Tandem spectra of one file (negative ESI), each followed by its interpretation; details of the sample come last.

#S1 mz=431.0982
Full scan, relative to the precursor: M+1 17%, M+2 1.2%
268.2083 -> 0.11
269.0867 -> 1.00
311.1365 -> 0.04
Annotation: Tentative composition C21H19O10-. Retention 2869 s. Collision energy 35.

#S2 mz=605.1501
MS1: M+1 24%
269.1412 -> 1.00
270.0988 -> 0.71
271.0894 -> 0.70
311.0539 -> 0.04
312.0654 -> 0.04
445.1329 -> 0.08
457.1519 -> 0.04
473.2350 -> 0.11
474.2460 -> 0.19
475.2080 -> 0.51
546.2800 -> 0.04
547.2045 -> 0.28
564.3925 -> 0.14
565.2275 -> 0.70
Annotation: Tentative composition C28H29O15-. This scan alone may not settle the call. Some main peaks are unassigned, so the spectrum may be mixed. Retention 2902 s. Collision energy 35.

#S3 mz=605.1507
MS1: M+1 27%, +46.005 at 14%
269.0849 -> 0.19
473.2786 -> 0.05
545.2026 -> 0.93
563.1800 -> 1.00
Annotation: Tentative composition C28H29O15-. This scan alone may not settle the call. Some main peaks are unassigned, so the spectrum may be mixed. Retention 2880 s. Collision energy 35.

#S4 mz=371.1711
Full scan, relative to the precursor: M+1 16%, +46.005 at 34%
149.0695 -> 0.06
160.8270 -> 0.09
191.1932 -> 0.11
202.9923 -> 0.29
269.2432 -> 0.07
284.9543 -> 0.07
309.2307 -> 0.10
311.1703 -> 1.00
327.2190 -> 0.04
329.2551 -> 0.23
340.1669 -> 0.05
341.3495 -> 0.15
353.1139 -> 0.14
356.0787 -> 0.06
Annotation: Candidate ion formulas, none certain: C18H27O8- (score 0.26, explains 16%). Retention 2875 s. Collision energy 35.

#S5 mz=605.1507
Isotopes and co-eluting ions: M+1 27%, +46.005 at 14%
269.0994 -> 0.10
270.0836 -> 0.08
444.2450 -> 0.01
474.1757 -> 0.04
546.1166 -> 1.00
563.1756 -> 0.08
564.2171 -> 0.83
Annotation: Tentative composition C28H29O15-. This scan alone may not settle the call. Some main peaks are unassigned, so the spectrum may be mixed. Retention 2881 s. Collision energy 35.

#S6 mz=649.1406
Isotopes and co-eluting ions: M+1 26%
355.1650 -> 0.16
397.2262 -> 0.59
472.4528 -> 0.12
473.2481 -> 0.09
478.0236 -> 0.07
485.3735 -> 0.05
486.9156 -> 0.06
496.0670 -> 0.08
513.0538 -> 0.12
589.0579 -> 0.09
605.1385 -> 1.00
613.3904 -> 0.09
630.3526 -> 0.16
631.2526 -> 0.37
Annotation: Tentative composition C29H29O17-. Another ion of the same compound would help confirm this. Some main peaks are unassigned, so the spectrum may be mixed. Retention 2876 s. Collision energy 35.

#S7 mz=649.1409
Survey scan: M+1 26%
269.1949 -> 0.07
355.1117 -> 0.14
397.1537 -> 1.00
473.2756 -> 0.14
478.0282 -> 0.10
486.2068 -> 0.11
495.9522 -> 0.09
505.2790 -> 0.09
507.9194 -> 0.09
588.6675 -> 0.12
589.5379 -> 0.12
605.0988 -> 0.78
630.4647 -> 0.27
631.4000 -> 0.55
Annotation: Tentative composition C29H29O17-. Another ion of the same compound would help confirm this. Some main peaks are unassigned, so the spectrum may be mixed. Retention 2878 s. Collision energy 35.

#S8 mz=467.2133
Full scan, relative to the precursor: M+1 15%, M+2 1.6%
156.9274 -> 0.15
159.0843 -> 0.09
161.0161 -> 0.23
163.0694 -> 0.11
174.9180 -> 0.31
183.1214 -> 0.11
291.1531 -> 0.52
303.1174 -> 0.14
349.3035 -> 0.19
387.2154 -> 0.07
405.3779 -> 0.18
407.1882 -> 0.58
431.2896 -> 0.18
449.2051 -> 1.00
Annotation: Tentative composition C20H35O12-. This scan alone may not settle the call. Some main peaks are unassigned, so the spectrum may be mixed. Retention 2887 s. Collision energy 35.

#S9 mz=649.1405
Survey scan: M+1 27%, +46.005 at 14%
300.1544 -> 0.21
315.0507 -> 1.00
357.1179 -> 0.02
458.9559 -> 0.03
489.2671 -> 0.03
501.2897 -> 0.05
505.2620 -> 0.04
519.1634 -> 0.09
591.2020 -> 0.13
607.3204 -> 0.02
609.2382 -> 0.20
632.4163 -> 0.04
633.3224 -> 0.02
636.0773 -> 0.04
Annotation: Tentative composition C29H29O17-. Another ion of the same compound would help confirm this. Retention 2870 s. Collision energy 35.
Assigned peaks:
- 315.0507 = C16H11O7-

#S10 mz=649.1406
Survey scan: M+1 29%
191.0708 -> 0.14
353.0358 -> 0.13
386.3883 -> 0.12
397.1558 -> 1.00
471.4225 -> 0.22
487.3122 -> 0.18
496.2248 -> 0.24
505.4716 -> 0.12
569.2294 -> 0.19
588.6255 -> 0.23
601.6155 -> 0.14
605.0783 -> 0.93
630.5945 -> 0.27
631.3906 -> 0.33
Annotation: Tentative composition C29H29O17-. Another ion of the same compound would help confirm this. Some main peaks are unassigned, so the spectrum may be mixed. Retention 2880 s. Collision energy 35.

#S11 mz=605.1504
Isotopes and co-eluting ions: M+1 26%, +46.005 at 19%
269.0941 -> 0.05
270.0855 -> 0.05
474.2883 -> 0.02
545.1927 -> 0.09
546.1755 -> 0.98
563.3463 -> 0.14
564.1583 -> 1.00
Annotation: Tentative composition C28H29O15-. This scan alone may not settle the call. Some main peaks are unassigned, so the spectrum may be mixed. Retention 2884 s. Collision energy 35.

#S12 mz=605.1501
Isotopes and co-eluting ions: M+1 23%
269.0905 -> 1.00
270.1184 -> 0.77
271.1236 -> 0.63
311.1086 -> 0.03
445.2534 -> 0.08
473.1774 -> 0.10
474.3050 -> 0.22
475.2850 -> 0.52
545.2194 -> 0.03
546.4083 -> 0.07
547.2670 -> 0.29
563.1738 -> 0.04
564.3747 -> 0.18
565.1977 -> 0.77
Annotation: Tentative composition C28H29O15-. This scan alone may not settle the call. Some main peaks are unassigned, so the spectrum may be mixed. Retention 2903 s. Collision energy 35.

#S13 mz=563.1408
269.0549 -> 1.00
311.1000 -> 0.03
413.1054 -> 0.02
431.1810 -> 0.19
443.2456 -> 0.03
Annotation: Tentative composition C26H27O14-. The call may need more than this one scan. Some main peaks are unassigned, so the spectrum may be mixed. The spectrum may be mixed. Retention 2911 s. Collision energy 35.

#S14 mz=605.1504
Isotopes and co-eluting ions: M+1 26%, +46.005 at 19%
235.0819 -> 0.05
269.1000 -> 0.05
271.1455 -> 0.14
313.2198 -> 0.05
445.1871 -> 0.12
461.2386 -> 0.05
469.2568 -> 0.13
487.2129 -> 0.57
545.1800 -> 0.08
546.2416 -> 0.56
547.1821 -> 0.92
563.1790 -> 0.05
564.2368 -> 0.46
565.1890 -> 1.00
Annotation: Tentative composition C28H29O15-. This scan alone may not settle the call. Some main peaks are unassigned, so the spectrum may be mixed. Retention 2885 s. Collision energy 35.

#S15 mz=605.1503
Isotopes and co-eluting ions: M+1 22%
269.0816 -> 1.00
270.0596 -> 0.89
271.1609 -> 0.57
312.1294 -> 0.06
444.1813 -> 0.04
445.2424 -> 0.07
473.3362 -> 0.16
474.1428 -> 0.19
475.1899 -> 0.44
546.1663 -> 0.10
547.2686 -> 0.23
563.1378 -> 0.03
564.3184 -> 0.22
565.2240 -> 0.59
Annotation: Tentative composition C28H29O15-. This scan alone may not settle the call. Some main peaks are unassigned, so the spectrum may be mixed. Retention 2905 s. Collision energy 35.

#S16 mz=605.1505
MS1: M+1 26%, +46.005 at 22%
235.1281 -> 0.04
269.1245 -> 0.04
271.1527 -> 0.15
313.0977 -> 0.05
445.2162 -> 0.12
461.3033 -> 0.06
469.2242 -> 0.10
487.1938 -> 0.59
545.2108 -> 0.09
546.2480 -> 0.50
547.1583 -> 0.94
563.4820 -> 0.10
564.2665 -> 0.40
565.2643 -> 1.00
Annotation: Tentative composition C28H29O15-. This scan alone may not settle the call. Some main peaks are unassigned, so the spectrum may be mixed. Retention 2887 s. Collision energy 35.

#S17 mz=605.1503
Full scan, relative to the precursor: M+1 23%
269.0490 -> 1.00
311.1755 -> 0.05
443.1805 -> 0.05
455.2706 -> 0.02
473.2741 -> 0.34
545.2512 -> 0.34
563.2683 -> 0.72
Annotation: Tentative composition C28H29O15-. This scan alone may not settle the call. Some main peaks are unassigned, so the spectrum may be mixed. Retention 2917 s. Collision energy 35.

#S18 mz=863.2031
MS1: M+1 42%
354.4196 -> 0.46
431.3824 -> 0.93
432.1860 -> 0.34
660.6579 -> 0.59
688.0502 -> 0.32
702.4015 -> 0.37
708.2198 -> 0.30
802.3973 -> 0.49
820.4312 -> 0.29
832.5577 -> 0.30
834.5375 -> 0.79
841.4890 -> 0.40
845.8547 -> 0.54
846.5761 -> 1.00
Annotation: Tentative composition C42H39O20-. Some main peaks are unassigned, so the spectrum may be mixed. Retention 2877 s. Collision energy 35.

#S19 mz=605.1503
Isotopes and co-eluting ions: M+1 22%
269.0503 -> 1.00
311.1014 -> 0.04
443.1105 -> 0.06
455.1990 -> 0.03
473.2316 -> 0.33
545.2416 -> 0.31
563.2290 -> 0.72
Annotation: Tentative composition C28H29O15-. This scan alone may not settle the call. Some main peaks are unassigned, so the spectrum may be mixed. Retention 2916 s. Collision energy 35.

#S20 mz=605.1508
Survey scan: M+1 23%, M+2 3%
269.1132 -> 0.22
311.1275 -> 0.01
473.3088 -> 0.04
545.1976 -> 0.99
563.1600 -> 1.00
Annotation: Tentative composition C28H29O15-. This scan alone may not settle the call. Some main peaks are unassigned, so the spectrum may be mixed. Retention 2878 s. Collision energy 35.

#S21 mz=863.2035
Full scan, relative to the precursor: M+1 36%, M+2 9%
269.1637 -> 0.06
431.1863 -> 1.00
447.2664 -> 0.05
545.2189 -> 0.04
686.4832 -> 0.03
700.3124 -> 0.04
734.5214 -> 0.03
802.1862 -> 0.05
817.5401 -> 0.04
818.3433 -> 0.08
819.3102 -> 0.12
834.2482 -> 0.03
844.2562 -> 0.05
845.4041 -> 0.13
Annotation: Tentative composition C42H39O20-. Retention 2872 s. Collision energy 35.
Assigned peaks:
- 431.1863 = C27H27O5-
- 545.2189 = C32H33O8-

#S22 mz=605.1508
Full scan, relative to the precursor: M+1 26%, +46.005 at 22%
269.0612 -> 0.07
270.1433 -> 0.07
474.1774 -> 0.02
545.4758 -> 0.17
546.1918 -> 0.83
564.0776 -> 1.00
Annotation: Tentative composition C28H29O15-. Some main peaks are unassigned, so the spectrum may be mixed. Retention 2882 s. Collision energy 35.

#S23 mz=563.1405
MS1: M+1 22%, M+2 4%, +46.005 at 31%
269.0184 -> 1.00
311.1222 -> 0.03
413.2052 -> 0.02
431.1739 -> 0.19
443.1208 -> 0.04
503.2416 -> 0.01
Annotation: Tentative composition C26H27O14-. Another ion of the same compound would help confirm this. Some main peaks are unassigned, so the spectrum may be mixed. Retention 2870 s. Collision energy 35.

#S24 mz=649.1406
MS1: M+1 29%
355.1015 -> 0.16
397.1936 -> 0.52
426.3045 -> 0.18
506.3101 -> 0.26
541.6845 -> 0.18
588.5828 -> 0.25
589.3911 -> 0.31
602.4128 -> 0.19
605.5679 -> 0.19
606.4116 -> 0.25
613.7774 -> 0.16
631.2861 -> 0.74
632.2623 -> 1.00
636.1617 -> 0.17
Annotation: Tentative composition C29H29O17-. Another ion of the same compound would help confirm this. Some main peaks are unassigned, so the spectrum may be mixed. Retention 2881 s. Collision energy 35.

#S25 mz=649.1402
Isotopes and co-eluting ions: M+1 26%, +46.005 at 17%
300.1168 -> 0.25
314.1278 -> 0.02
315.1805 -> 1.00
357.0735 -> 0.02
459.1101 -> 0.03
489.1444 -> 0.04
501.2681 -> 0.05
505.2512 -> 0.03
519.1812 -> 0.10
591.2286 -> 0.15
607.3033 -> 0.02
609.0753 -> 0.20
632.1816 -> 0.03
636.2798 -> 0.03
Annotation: Tentative composition C29H29O17-. Another ion of the same compound would help confirm this. Retention 2868 s. Collision energy 35.

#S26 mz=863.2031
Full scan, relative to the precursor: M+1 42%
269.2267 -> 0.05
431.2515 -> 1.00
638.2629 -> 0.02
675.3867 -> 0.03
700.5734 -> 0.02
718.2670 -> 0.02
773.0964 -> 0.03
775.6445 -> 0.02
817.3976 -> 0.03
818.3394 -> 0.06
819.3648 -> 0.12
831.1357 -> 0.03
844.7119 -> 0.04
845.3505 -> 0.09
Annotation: Tentative composition C42H39O20-. Retention 2876 s. Collision energy 35.

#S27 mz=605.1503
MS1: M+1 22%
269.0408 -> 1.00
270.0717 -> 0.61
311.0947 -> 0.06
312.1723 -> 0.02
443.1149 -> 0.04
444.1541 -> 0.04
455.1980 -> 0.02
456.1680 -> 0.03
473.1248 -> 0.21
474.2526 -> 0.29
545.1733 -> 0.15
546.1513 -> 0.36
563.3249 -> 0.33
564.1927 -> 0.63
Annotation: Tentative composition C28H29O15-. This scan alone may not settle the call. Some main peaks are unassigned, so the spectrum may be mixed. Retention 2916 s. Collision energy 35.

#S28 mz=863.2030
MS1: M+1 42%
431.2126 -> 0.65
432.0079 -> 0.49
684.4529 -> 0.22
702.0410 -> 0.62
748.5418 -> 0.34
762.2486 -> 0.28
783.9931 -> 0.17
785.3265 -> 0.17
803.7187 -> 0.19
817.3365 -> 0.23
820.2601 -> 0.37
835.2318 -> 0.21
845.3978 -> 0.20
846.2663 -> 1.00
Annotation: Tentative composition C42H39O20-. This scan alone may not settle the call. Some main peaks are unassigned, so the spectrum may be mixed. Retention 2875 s. Collision energy 35.

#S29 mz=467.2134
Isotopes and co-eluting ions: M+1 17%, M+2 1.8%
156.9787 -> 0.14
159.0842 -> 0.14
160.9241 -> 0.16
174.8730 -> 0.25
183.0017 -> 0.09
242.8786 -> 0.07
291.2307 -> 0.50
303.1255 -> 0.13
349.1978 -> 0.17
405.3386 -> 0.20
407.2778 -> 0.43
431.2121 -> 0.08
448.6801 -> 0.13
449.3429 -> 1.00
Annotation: Tentative composition C20H35O12-. This scan alone may not settle the call. Some main peaks are unassigned, so the spectrum may be mixed. Retention 2883 s. Collision energy 35.

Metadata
Listed for the study as a whole: Petroselinum crispum, blank sample
Acquired on: LTQ-FT (Thermo Fisher Scientific)
Sample: treatment: greenhouse grown; cultivar: Paramount; tissue: shoot
Project: LC-MS analysis of parsley
